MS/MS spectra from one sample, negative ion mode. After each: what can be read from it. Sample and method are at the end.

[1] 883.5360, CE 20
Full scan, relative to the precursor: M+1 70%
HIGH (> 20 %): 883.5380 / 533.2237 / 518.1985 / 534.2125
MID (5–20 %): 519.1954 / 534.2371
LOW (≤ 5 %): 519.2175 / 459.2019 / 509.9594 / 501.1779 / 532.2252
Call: Ion formula probably C55H71N4O6-. RT 5.2 min.
Peaks: m/z 459.2019 C26H27N4O4- | m/z 518.1985 C33H28NO5- | m/z 519.2175 C34H31O5- | m/z 532.2252 C33H30N3O4- | m/z 534.2125 C33H30N2O5-• | m/z 534.2371 C33H32N3O4- | m/z 883.5380 C55H71N4O6- (precursor)
Possible structures for C55H72N4O6 [M-H]- (probability): Pheophytin-b, C=Cc1c(C)c2cc3nc(c4c5[nH]c(cc6nc(cc1[nH]2)C(C=O)=C6CC)c(C)c5C(=O)C4C(=O)OC)C(CCC(=O)OCC=C(C)CCCC(C)CCCC(C)CCCC(C)C)C3C: 0.30 | C=CC1=C(C=O)c2cc3[nH]c(c4c5[nH]c(cc6nc(cc1n2)C(C)=C6CC)c(C)c5C(O)=C4C(=O)OC)C(CCC(=O)OCC=C(C)CCCC(C)CCCC(C)CCCC(C)C)C3C: 0.04 | CC=C1C2=CC3=NC4=C(C5=NC(=CC6=NC(=CC(=N2)C1C)C(C(C)=O)=C6C)C(C)C5CCC(=O)OCC=C(C)CCCC(C)CCCC(C)CCCC(C)C)C(C(=O)OC)C(=O)C4=C3C: 0.04 | other: 0.62

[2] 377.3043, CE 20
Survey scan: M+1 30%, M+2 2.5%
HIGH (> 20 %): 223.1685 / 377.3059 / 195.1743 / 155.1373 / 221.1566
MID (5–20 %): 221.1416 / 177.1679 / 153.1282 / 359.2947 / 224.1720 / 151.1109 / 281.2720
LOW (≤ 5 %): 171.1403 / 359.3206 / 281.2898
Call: The ion is C24H41O3-. This scan alone may not settle the call. RT 5.2 min.
Peaks: m/z 153.1282 C10H17O- | m/z 195.1743 C13H23O- | m/z 223.1685 C14H23O2- | m/z 359.2947 C24H39O2- (loss of H2O) | m/z 377.3059 C24H41O3- (precursor)

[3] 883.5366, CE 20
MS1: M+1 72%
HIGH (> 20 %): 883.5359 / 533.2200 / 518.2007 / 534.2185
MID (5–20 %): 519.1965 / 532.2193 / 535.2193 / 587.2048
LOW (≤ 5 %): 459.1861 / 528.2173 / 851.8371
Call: Ion formula probably C55H71N4O6-. Class: Tetrapyrroles and derivatives. RT 5.2 min.
Peaks: m/z 459.1861 C34H23N2- | m/z 528.2173 C35H30NO4- | m/z 533.2200 C32H29N4O4- | m/z 883.5359 C55H71N4O6- (precursor)
Possible structures for C55H72N4O6 [M-H]- (probability): Pheophytin-b, C=Cc1c(C)c2cc3nc(c4c5[nH]c(cc6nc(cc1[nH]2)C(C=O)=C6CC)c(C)c5C(=O)C4C(=O)OC)C(CCC(=O)OCC=C(C)CCCC(C)CCCC(C)CCCC(C)C)C3C: 0.30 | C=CC1=C(C=O)c2cc3[nH]c(c4c5[nH]c(cc6nc(cc1n2)C(C)=C6CC)c(C)c5C(O)=C4C(=O)OC)C(CCC(=O)OCC=C(C)CCCC(C)CCCC(C)CCCC(C)C)C3C: 0.04 | CC=C1C2=CC3=NC4=C(C5=NC(=CC6=NC(=CC(=N2)C1C)C(C(C)=O)=C6C)C(C)C5CCC(=O)OCC=C(C)CCCC(C)CCCC(C)CCCC(C)C)C(C(=O)OC)C(=O)C4=C3C: 0.04 | other: 0.62

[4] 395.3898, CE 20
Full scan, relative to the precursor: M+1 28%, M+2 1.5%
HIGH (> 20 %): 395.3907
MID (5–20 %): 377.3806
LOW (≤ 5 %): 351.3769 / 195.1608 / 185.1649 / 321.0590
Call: Ion C26H51O2-, likely [M-H]- of C26H52O2; structure open. Class: Fatty Acyls. RT 5.2 min.
Peaks: m/z 377.3806 C26H49O- (loss of H2O) | m/z 395.3907 C26H51O2- (precursor)

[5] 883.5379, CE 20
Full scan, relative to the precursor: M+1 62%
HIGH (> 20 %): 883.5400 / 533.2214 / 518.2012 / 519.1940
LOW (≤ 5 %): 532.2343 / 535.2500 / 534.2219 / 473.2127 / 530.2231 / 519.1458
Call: Ion formula probably C55H71N4O6-. RT 5.2 min.
Peaks: m/z 473.2127 C33H29O3- | m/z 519.1940 C32H27N2O5- | m/z 533.2214 C32H29N4O4- | m/z 883.5400 C55H71N4O6- (precursor)
Possible structures for C55H72N4O6 [M-H]- (probability): Pheophytin-b, C=Cc1c(C)c2cc3nc(c4c5[nH]c(cc6nc(cc1[nH]2)C(C=O)=C6CC)c(C)c5C(=O)C4C(=O)OC)C(CCC(=O)OCC=C(C)CCCC(C)CCCC(C)CCCC(C)C)C3C: 0.30 | C=CC1=C(C=O)c2cc3[nH]c(c4c5[nH]c(cc6nc(cc1n2)C(C)=C6CC)c(C)c5C(O)=C4C(=O)OC)C(CCC(=O)OCC=C(C)CCCC(C)CCCC(C)CCCC(C)C)C3C: 0.04 | CC=C1C2=CC3=NC4=C(C5=NC(=CC6=NC(=CC(=N2)C1C)C(C(C)=O)=C6C)C(C)C5CCC(=O)OCC=C(C)CCCC(C)CCCC(C)CCCC(C)C)C(C(=O)OC)C(=O)C4=C3C: 0.04 | other: 0.62

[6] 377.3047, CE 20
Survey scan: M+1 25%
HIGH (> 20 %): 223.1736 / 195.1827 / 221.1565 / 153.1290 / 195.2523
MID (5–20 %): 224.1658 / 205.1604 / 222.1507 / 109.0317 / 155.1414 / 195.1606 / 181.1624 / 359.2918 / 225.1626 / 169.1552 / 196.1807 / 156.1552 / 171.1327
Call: Low-mass fragments fit 153.1290 C10H17O-. RT 5.2 min.

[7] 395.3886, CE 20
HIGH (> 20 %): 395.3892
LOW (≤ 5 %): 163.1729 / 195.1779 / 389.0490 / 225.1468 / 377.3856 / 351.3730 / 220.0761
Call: Ion formula probably C26H51O2-. RT 5.2 min.

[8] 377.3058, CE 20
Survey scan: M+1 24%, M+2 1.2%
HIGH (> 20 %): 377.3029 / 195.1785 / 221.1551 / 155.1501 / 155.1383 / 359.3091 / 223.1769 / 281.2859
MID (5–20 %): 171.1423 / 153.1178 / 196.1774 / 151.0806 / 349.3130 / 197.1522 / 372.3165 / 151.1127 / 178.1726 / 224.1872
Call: The ion is C24H41O3-. This scan alone may not settle the call. Some main peaks are unassigned, so the spectrum may be mixed. RT 5.2 min.

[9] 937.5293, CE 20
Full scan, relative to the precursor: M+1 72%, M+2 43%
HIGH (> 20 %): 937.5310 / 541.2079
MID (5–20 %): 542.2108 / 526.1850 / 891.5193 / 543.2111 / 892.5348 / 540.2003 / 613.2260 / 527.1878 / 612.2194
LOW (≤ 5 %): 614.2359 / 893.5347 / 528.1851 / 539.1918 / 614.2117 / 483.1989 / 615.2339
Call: Losses from the precursor: CO2 to 893.5347, CH2O2 to 891.5193. RT 5.2 min.

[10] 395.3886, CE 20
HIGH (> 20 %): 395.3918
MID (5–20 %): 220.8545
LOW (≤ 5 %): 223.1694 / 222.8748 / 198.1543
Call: Ion formula probably C26H51O2-. RT 5.2 min.

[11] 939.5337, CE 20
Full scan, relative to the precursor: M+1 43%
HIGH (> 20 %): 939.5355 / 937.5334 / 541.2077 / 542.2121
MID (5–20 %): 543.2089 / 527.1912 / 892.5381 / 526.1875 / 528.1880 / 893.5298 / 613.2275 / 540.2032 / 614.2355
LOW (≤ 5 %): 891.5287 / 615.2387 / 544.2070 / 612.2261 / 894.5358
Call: Losses from the precursor: CH2O2 to 893.5298, CH4S to 891.5287. RT 5.3 min.

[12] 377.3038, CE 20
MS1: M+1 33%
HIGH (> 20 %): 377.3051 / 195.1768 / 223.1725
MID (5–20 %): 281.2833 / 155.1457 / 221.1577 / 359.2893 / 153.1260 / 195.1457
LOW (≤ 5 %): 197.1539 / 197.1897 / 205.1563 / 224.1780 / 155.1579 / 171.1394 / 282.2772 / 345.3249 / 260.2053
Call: Ion formula probably C24H41O3-. This scan alone may not settle the call. RT 5.3 min.

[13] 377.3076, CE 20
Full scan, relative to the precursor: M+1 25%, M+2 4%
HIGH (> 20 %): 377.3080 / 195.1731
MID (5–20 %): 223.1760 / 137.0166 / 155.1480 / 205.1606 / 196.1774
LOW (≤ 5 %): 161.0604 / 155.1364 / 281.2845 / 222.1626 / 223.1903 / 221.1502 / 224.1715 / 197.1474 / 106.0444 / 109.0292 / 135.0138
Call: Ion formula probably C24H41O3-. This scan alone may not settle the call. RT 5.3 min.

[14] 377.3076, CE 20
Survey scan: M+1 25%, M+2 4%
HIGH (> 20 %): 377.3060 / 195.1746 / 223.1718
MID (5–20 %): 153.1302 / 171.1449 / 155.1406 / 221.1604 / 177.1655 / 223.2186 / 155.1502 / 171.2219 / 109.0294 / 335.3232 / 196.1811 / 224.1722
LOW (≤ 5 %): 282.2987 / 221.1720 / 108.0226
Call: Ion formula probably C24H41O3-. This scan alone may not settle the call. RT 5.3 min.

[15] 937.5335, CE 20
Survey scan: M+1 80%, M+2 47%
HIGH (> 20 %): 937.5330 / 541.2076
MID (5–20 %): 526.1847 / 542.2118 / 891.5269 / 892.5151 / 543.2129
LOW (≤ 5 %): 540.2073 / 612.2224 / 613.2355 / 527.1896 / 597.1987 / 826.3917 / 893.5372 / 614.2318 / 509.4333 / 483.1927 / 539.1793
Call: Losses from the precursor: CH3NO to 892.5151, CH2O2 to 891.5269. RT 5.3 min.

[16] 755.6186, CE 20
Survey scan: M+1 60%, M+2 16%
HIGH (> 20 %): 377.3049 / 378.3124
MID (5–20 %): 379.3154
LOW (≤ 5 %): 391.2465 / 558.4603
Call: Ion formula probably C48H83O6-. RT 5.3 min.
Peaks: m/z 377.3049 C24H41O3- | m/z 378.3124 C24H42O3-• | m/z 391.2465 C23H35O5-

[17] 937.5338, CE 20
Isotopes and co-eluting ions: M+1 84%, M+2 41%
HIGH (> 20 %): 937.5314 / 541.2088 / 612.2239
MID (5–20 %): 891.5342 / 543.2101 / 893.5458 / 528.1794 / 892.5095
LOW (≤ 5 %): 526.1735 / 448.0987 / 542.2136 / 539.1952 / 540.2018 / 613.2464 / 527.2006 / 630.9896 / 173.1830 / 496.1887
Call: Losses from the precursor: CO2 to 893.5458, CH3NO to 892.5095. RT 5.4 min.

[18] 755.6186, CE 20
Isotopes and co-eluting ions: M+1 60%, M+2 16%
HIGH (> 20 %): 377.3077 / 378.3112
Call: Ion formula probably C48H83O6-. RT 5.4 min.
Peaks: m/z 377.3077 C24H41O3-

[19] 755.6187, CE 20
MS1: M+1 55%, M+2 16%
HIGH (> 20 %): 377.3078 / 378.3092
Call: Ion formula probably C48H83O6-. RT 5.4 min.
Peaks: m/z 377.3078 C24H41O3-

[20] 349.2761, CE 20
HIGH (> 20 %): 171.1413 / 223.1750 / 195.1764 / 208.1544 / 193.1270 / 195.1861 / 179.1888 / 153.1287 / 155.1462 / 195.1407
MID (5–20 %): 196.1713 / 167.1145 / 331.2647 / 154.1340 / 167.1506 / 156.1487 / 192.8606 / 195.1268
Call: Losses from the precursor: H2O to 331.2647. Low-mass fragments fit 153.1287 C10H17O-. RT 5.4 min.

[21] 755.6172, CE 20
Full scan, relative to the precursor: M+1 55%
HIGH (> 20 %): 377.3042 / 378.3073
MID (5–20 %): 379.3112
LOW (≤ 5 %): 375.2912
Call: Ion formula probably C48H83O6-. RT 5.4 min.
Peaks: m/z 375.2912 C24H39O3- | m/z 377.3042 C24H41O3-

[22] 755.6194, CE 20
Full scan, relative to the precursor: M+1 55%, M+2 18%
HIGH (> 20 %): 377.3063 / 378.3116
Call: Ion formula probably C48H83O6-. RT 5.4 min.
Peaks: m/z 377.3063 C24H41O3-

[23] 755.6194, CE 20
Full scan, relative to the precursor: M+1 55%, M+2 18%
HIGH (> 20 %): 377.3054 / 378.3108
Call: Ion formula probably C48H83O6-. RT 5.4 min.
Peaks: m/z 377.3054 C24H41O3-

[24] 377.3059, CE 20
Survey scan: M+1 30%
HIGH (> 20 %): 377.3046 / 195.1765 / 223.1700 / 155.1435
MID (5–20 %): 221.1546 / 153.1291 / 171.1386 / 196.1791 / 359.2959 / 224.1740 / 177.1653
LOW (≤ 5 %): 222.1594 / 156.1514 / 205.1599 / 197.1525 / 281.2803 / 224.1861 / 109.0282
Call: The ion is C24H41O3-. RT 5.4 min.
Peaks: m/z 109.0282 C6H5O2- | m/z 153.1291 C10H17O- | m/z 155.1435 C10H19O- | m/z 171.1386 C10H19O2- | m/z 177.1653 C13H21- | m/z 205.1599 C14H21O- | m/z 221.1546 C14H21O2- | m/z 223.1700 C14H23O2- | m/z 359.2959 C24H39O2- (loss of H2O) | m/z 377.3046 C24H41O3- (precursor)

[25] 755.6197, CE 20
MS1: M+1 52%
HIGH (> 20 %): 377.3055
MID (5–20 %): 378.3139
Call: Ion formula probably C48H83O6-. RT 5.4 min.
Peaks: m/z 377.3055 C24H41O3- | m/z 378.3139 C24H42O3-•

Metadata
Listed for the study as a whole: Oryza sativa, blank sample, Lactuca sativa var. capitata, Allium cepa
Mass spectrometer: Waters Xevo G2 Q-Tof
This injection: organism: Houttuynia cordata; tissue: shoot system
Project: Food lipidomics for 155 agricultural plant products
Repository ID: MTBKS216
